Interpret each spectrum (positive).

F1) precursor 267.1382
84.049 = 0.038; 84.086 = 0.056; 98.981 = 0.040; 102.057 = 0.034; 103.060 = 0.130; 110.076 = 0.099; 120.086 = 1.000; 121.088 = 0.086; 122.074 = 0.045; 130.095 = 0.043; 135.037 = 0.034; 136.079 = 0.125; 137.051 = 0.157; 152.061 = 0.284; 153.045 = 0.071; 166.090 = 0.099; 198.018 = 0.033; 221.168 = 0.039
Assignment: Tentative composition C18H19O2+. This spectrum alone may not be enough to confirm it. Much of the strong signal is not assigned to this ion. Retention 0.9 min.

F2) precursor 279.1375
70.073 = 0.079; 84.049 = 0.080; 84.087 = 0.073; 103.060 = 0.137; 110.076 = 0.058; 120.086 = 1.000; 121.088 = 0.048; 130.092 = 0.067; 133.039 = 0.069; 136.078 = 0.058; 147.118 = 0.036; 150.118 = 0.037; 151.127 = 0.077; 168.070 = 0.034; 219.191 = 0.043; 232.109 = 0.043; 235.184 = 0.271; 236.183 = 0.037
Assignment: Tentative composition C14H19N2O4+. This spectrum alone may not be enough to confirm it. Much of the strong signal is not assigned to this ion. Retention 0.9 min.

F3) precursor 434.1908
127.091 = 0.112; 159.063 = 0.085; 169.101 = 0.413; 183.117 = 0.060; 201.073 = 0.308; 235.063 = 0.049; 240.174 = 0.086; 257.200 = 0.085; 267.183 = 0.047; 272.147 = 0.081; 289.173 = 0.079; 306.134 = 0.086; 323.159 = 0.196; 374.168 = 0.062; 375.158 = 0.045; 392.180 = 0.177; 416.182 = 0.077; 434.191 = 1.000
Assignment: Ion C17H32N5O4S2+, likely [M+H]+ of C17H31N5O4S2; structure open. Confidence 0.84. Retention 0.9 min.
Annotated peaks: m/z 434.191 C17H32N5O4S2+ precursor | m/z 416.182 C17H30N5O3S2+ loss of H2O | m/z 392.180 C15H30N5O3S2+ loss of C2H2O | m/z 374.168 C15H28N5O2S2+ loss of C2H4O2 | m/z 323.159 C12H27N4O2S2+ | m/z 267.183 C13H23N4O2+ | m/z 201.073 C13H13S+ | m/z 183.117 C14H15+ | m/z 169.101 C13H13+

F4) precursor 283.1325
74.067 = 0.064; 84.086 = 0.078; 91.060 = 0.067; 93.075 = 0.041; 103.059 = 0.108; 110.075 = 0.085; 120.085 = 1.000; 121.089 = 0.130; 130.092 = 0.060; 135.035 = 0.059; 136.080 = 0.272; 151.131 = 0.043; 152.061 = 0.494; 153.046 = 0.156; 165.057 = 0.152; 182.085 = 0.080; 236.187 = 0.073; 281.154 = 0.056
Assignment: Tentative composition C13H19N2O5+. Retention 0.9 min.

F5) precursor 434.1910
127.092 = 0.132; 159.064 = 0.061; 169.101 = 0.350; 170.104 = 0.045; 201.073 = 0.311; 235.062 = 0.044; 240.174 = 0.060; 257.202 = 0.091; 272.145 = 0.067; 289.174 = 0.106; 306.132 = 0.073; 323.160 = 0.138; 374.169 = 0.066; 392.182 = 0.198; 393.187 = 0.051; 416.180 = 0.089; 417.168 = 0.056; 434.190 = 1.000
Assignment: Ion C17H32N5O4S2+, likely [M+H]+ of C17H31N5O4S2; structure open. This scan alone may not settle the call. Confidence 0.81. Retention 0.9 min.
Annotated peaks: m/z 434.190 C17H32N5O4S2+ precursor | m/z 417.168 C17H29N4O4S2+ loss of NH3 | m/z 416.180 C17H30N5O3S2+ loss of H2O | m/z 392.182 C15H30N5O3S2+ loss of C2H2O | m/z 374.169 C15H28N5O2S2+ loss of C2H4O2 | m/z 323.160 C12H27N4O2S2+ | m/z 306.132 C12H24N3O2S2+ | m/z 272.145 C12H22N3O2S+ | m/z 201.073 C13H13S+ | m/z 169.101 C13H13+

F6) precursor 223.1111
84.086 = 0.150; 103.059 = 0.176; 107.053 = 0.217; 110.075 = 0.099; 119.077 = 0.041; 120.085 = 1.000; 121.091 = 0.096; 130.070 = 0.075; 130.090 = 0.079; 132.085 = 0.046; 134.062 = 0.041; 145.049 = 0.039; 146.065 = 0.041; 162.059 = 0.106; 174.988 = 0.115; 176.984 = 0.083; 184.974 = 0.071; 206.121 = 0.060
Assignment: Ranked ion formulas (unconfirmed): C8H19N2O3S+, score 0.25. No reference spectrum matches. Retention 1.1 min.

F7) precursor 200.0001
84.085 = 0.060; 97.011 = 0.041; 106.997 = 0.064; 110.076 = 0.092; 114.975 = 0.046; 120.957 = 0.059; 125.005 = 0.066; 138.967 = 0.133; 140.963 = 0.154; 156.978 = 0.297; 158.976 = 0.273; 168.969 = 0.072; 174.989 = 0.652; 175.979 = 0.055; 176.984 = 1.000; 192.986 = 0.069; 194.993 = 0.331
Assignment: Reads as inorganic or metal-containing ion. Confidence 0.80. Retention 1.2 min.

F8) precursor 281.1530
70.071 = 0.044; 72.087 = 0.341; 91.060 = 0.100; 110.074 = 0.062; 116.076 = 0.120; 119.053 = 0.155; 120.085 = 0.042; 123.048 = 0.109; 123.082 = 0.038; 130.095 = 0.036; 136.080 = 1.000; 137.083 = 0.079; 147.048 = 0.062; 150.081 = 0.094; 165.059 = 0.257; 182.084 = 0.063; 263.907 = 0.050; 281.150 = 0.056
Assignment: Ion C14H21N2O4+, likely [M+H]+ of C14H20N2O4; structure open. Much of the strong signal is not assigned to this ion. Retention 1.3 min.

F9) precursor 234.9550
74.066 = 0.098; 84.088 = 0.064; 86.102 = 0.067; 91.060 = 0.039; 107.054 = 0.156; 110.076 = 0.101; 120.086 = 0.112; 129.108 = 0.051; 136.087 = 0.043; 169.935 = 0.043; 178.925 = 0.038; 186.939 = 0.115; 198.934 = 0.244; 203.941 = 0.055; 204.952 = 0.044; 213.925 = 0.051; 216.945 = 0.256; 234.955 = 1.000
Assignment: Reads as inorganic or metal-containing ion. This scan alone may not settle the call. Confidence 0.78. Retention 1.3 min.

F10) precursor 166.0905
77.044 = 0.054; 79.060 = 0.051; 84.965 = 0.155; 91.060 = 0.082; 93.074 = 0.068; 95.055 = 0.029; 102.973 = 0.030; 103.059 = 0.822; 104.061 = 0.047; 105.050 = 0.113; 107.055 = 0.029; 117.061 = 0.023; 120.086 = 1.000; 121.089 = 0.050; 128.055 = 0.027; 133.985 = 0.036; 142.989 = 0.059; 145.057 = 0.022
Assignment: Precursor loses CH2O2 to 120.086. Ranked ion formulas (unconfirmed): C6H16NO2S+, score 0.37. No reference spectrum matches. Retention 1.3 min.

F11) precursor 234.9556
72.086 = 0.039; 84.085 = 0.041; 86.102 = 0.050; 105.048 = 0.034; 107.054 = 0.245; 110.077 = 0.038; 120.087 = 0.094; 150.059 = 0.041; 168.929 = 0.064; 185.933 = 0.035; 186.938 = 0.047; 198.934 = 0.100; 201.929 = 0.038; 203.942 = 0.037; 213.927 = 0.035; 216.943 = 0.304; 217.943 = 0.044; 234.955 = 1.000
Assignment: Reads as inorganic or metal-containing ion. This scan alone may not settle the call. Confidence 0.78. Retention 1.3 min.

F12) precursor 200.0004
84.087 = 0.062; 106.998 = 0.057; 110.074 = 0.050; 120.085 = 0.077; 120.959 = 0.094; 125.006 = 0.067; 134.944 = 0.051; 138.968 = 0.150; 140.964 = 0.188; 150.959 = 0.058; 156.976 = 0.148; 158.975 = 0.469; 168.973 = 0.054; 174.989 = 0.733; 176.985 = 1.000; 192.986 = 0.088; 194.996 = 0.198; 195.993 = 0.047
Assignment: Reads as inorganic or metal-containing ion. Confidence 0.80. Retention 1.4 min.

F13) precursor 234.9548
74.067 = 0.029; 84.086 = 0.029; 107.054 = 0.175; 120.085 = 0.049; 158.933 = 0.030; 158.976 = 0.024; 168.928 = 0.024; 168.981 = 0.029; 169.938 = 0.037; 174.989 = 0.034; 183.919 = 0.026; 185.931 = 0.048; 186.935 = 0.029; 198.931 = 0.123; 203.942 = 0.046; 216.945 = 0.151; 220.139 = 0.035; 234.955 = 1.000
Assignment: Reads as inorganic or metal-containing ion. Confidence 0.80. Retention 1.4 min.

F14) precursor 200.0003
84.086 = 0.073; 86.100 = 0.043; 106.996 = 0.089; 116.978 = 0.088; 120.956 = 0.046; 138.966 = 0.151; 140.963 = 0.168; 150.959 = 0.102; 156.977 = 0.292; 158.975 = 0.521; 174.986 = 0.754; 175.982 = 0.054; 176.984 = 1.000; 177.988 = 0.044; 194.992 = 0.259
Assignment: Reads as inorganic or metal-containing ion. Confidence 0.80. Retention 1.4 min.

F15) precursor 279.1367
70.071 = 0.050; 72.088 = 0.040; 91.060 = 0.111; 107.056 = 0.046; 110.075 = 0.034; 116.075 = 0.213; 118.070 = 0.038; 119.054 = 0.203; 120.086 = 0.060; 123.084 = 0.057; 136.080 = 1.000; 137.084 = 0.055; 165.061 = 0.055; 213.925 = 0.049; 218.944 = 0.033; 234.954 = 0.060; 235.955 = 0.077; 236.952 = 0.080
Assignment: Tentative composition C14H19N2O4+. This scan alone may not settle the call. Much of the strong signal is not assigned to this ion. Retention 1.5 min.

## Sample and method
Organism: Mus musculus
MS platform: impact
Health: Chagas disease (infected)
Material: feces
Latitude and longitude as deposited: 32.84 N, 117.26 W
Method: LC-MS C18 positive ESI, maXis Impact
Treatment: Trypanosoma cruzi infection (CL+Luc)
Extract: 50% methanol
Time: day 24 post-infection
Infection phase: post
Repository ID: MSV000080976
